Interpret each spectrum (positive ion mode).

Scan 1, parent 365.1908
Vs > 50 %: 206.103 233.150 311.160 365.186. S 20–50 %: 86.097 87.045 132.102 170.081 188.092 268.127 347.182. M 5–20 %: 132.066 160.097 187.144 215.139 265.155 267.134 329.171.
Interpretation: Losses from the precursor: H2O to 347.182, 2 H2O to 329.171, 3 H2O to 311.160, C5H8O4 to 233.150. Small ions: 132.066 C5H10NO3+, 87.045 C4H7O2+, 86.097 C5H12N+. Possible markers: 86.097 (leucine or isoleucine immonium). Tentative formulas, best first: C15H29N2O8+ (100% of fragment height). Retention 95 s.

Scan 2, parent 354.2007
Vs > 50 %: 354.200 [C15H29N3NaO5+ precursor]. S 20–50 %: 142.048 [C4H9NNaO3+]. M 5–20 %: 128.032 [C3H7NNaO3+] 164.068 [C7H11NNaO2+] 253.153 [C11H22N2NaO3+] 292.200 [C14H27N3NaO2+ loss of CH2O3] 336.190 [C15H27N3NaO4+ loss of H2O]. W ≤ 5 %: 108.079 [C5H11NNa+] 110.072 [C5H8N3+] 120.081 [C8H10N+] 147.059 150.053 [C6H9NNaO2+] 207.113 224.089 [C9H15NNaO4+] 225.122 [C9H18N2NaO3+] 303.123 310.175 [C13H25N3NaO4+ loss of C2H4O] 336.151.
Interpretation: Ion formula probably C15H29N3NaO5+. This ion alone may not settle the call. Retention 107 s.

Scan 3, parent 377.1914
Vs > 50 %: 293.150 [C15H21N2O4+ loss of CH8O4] 311.160 [C15H23N2O5+ loss of CH6O3] 341.171 [C16H25N2O6+ loss of 2 H2O]. S 20–50 %: 86.097 [C5H12N+] 116.071 [C5H10NO2+] 215.139 [C10H19N2O3+] 216.123 [C10H18NO4+] 217.136 359.182 [C16H27N2O7+ loss of H2O]. M 5–20 %: 84.081 [C5H10N+] 104.053 129.103 [C6H13N2O+] 132.102 [C6H14NO2+] 150.092 [C9H12NO+] 172.115 173.129 [C8H17N2O2+] 245.131 295.166 [C15H23N2O4+ loss of CH6O4].
Interpretation: Ion formula probably C16H29N2O8+. Retention 82 s.

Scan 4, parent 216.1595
Vs > 50 %: 121.065 [C8H9O+ loss of C3H13NO2] 216.160 [C11H22NO3+ precursor]. S 20–50 %: 96.045 [C5H6NO+] 198.076. M 5–20 %: 84.082 [C5H10N+] 100.113 [C6H14N+] 116.071 [C5H10NO2+] 128.071 [C6H10NO2+ loss of C5H12O] 160.097 [C7H14NO3+ loss of C4H8] 170.081 170.154 [C10H20NO+ loss of CH2O2] 198.113 198.149 [C11H20NO2+ loss of H2O]. W ≤ 5 %: 110.061 [C6H8NO+] 120.081 [C8H10N+ loss of C3H12O3] 129.103 142.086 [C7H12NO2+ loss of C4H10O] 152.070.
Interpretation: Ion C11H22NO3+, likely [M+H]+ of C11H21NO3; structure open. Retention 101 s.

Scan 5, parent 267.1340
Vs > 50 %: 120.081 [C8H10N+] 166.086 [C9H12NO2+]. S 20–50 %: 267.134 [C13H19N2O4+ precursor]. M 5–20 %: 221.129 [C12H17N2O2+ loss of CH2O2] 221.164 249.124 [C13H17N2O3+ loss of H2O]. W ≤ 5 %: 84.045 [C4H6NO+] 101.072 [C4H9N2O+] 203.118.
Interpretation: [M+H]+ of C13H18N2O4; probably H-Thr-Phe-OH, CC(O)C(N)C(=O)NC(Cc1ccccc1)C(=O)O or a near isomer. Class: Carboxylic acids and derivatives. Retention 102 s.
Ranked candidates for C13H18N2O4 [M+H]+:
H-Thr-Phe-OH, CC(O)C(N)C(=O)NC(Cc1ccccc1)C(=O)O (0.86)
none of these (0.14)

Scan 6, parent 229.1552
Vs > 50 %: 86.097 [C5H12N+] 116.071 [C5H10NO2+]. M 5–20 %: 229.155 [C11H21N2O3+ precursor].
Interpretation: Ion C11H21N2O3+, likely [M+H]+ of C11H20N2O3; structure open. Class: Carboxylic acids and derivatives. Retention 106 s.
Ranked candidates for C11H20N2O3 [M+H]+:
H-Ile-Pro-OH, CCC(C)C(N)C(=O)N1CCCC1C(=O)O (0.29)
Leucylproline, CC(C)CC(N)C(=O)N1CCCC1C(=O)O (0.17)
none of these (0.54)

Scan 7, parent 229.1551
Vs > 50 %: 86.097 [C5H12N+] 116.071 [C5H10NO2+]. M 5–20 %: 229.155 [C11H21N2O3+ precursor].
Interpretation: Tentatively H-Ile-Pro-OH, CCC(C)C(N)C(=O)N1CCCC1C(=O)O or a related isomer (C11H20N2O3, [M+H]+). Class: Carboxylic acids and derivatives. Retention 111 s.
Ranked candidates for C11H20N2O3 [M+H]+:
H-Ile-Pro-OH, CCC(C)C(N)C(=O)N1CCCC1C(=O)O (0.43)
Leucylproline, CC(C)CC(N)C(=O)N1CCCC1C(=O)O (0.24)
none of these (0.33)

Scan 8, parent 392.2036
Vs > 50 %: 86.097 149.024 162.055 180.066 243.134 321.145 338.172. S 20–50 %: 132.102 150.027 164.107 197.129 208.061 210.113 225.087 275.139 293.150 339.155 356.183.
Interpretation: Losses from the precursor: 2 H2O to 356.183, 3 H2O to 338.172. Tentative formulas, best first: C16H30N3O8+ (92% of fragment height). If right, neutral C16H29N3O8, [M+H]+. Under C16H30N3O8+: fragments: 356.183 C16H26N3O6+, 339.155 C16H23N2O6+, 338.172 C16H24N3O5+, 321.145 C16H21N2O5+, 293.150 C15H21N2O4+, 275.139 C15H19N2O3+, 243.134 C11H19N2O4+, 210.113 C11H16NO3+, 208.061 C10H10NO4+, 197.129 C10H17N2O2+, 180.066 C9H10NO3+, 164.107 C10H14NO+, 162.055 C9H8NO2+, 149.024 C8H5O3+, 132.102 C6H14NO2+, 86.097 C5H12N+. Retention 83 s.

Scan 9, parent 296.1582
Vs > 50 %: 197.090 [C7H14N2NaO3+ loss of C5H9NO] 296.158 [C12H23N3NaO4+ precursor]. M 5–20 %: 140.068 [C5H11NNaO2+]. W ≤ 5 %: 84.081 [C5H10N+] 86.097 [C5H12N+] 98.022 [C2H5NNaO2+] 99.081 [C6H11O+] 120.081 129.103 183.074 [C6H12N2NaO3+] 278.145.
Interpretation: Tentatively Gly-Val-Val, CC(C)C(NC(=O)C(NC(=O)CN)C(C)C)C(=O)O or a related isomer (C12H23N3O4, [M+Na]+). This ion alone may not settle the call. Retention 92 s.

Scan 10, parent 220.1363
Vs > 50 %: 105.070 [C8H9+] 202.144 220.133 [C13H18NO2+ precursor]. S 20–50 %: 90.056 [C3H8NO2+] 176.107 [C11H14NO+ loss of C2H4O]. M 5–20 %: 116.035 120.081 [C8H10N+] 124.076 [C7H10NO+ loss of C6H8O] 146.081 184.097 185.081 202.108. W ≤ 5 %: 86.097 [C5H12N+] 98.024 100.113 139.076 142.087 167.071.
Interpretation: Ion C13H18NO2+, likely [M+H]+ of C13H17NO2; structure open. Retention 93 s.

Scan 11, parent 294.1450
Vs > 50 %: 83.061 [C4H7N2+] 120.081 [C8H10N+] 166.087 [C9H12NO2+] 276.135 [C14H18N3O3+ loss of H2O]. S 20–50 %: 84.045 [C4H6NO+] 231.113 [C13H15N2O2+ loss of CH5NO2] 277.118 [C14H17N2O4+ loss of NH3]. M 5–20 %: 101.071 [C4H9N2O+] 186.092 [C12H12NO+] 191.118 [C11H15N2O+] 230.129 [C13H16N3O+ loss of CH2O2 + H2O] 253.152 294.143 [C14H20N3O4+ precursor]. W ≤ 5 %: 129.066 197.090 232.097 259.108.
Interpretation: Tentatively Gln-Phe, NC(=O)CCC(N)C(=O)NC(Cc1ccccc1)C(=O)O or a related isomer (C14H19N3O4, [M+H]+). Class: Carboxylic acids and derivatives. Retention 95 s.
Ranked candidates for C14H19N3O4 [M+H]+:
Gln-Phe, NC(=O)CCC(N)C(=O)NC(Cc1ccccc1)C(=O)O (0.69)
none of these (0.31)

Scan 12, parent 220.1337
Vs > 50 %: 105.070 [C8H9+] 220.134 [C13H18NO2+ precursor]. S 20–50 %: 176.107 [C11H14NO+ loss of C2H4O] 202.144. M 5–20 %: 90.056 [C3H8NO2+] 120.081 [C8H10N+] 146.081 184.097 185.081 202.108. W ≤ 5 %: 86.097 [C5H12N+] 160.112 167.070.
Interpretation: Ion C13H18NO2+, likely [M+H]+ of C13H17NO2; structure open. A better scan would help confirm this. Retention 100 s.

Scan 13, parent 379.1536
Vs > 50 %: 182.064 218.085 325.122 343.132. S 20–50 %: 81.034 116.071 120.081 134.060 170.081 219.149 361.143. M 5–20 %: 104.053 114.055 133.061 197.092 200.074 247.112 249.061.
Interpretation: Losses from the precursor: H2O to 361.143, 2 H2O to 343.132, 3 H2O to 325.122, C5H8O4 to 247.112. Tentative formulas, best first: C15H27N2O7S+ (96% of fragment height). If right, neutral C15H26N2O7S, [M+H]+. Under C15H27N2O7S+: main product ions: 361.143 C15H25N2O6S+, 343.132 C15H23N2O5S+, 325.122 C15H21N2O4S+, 247.112 C10H19N2O3S+, 219.149 C13H19N2O+, 218.085 C9H16NO3S+, 200.074 C9H14NO2S+, 197.092 C9H13N2O3+, 182.064 C9H12NOS+, 170.081 C8H12NO3+, 134.060 C8H8NO+, 133.061 C4H9N2O3+, 120.081 C8H10N+, 116.071 C5H10NO2+, 114.055 C5H8NO2+, 104.053 C4H10NS+, 81.034 C5H5O+. Retention 109 s.

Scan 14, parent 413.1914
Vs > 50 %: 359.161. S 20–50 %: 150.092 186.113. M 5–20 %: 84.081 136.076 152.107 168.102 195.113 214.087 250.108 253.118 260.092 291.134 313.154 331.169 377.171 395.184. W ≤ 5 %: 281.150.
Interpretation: Losses from the precursor: 3 H2O to 359.161. Tentative formulas, best first: C19H29N2O8+ (92% of fragment height). If right, neutral C19H28N2O8, [M+H]+. Under C19H29N2O8+: peaks explained: 395.184 C19H27N2O7+, 377.171 C19H25N2O6+, 359.161 C19H23N2O5+, 313.154 C18H21N2O3+, 291.134 C15H19N2O4+, 281.150 C14H21N2O4+, 253.118 C12H17N2O4+, 250.108 C13H16NO4+, 214.087 C13H12NO2+, 195.113 C10H15N2O2+, 186.113 C9H16NO3+, 168.102 C9H14NO2+, 152.107 C9H14NO+, 150.092 C9H12NO+, 136.076 C8H10NO+, 84.081 C5H10N+. Retention 104 s.

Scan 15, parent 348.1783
Vs > 50 %: 189.087 [C7H13N2O4+] 217.082 [C8H13N2O5+]. S 20–50 %: 86.097 [C5H12N+] 126.055 [C6H8NO2+] 138.053 154.050 [C7H8NO3+] 171.077 [C7H11N2O3+] 251.137. M 5–20 %: 84.045 [C4H6NO+] 84.082 [C5H10N+] 102.056 [C4H8NO2+] 116.071 [C5H10NO2+] 132.102 [C6H14NO2+] 144.066 [C6H10NO3+] 186.113 [C9H16NO3+] 187.117 243.134 [C11H19N2O4+] 330.173.
Interpretation: Tentatively Ser-Glu-Ile, CCC(C)C(NC(=O)C(CCC(=O)O)NC(=O)C(N)CO)C(=O)O or a related isomer (C14H25N3O7, [M+H]+). Retention 111 s.
Ranked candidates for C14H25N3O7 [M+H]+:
Ser-Glu-Leu, CC(C)CC(NC(=O)C(CCC(=O)O)NC(=O)C(N)CO)C(=O)O (0.24)
Ser-Glu-Ile, CCC(C)C(NC(=O)C(CCC(=O)O)NC(=O)C(N)CO)C(=O)O (0.07)
none of these (0.69)

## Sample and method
Source: Mus musculus
Mass spectrometer: Q Exactive
Preparation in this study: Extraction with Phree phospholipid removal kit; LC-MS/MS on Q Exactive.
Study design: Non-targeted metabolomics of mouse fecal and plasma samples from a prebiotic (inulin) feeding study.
Run details: treatment: inulin prebiotic; extract: Phree phospholipid removal kit; material: feces
Data set: Plasma and Fecal Samples
Keywords: metabolomics, plasma
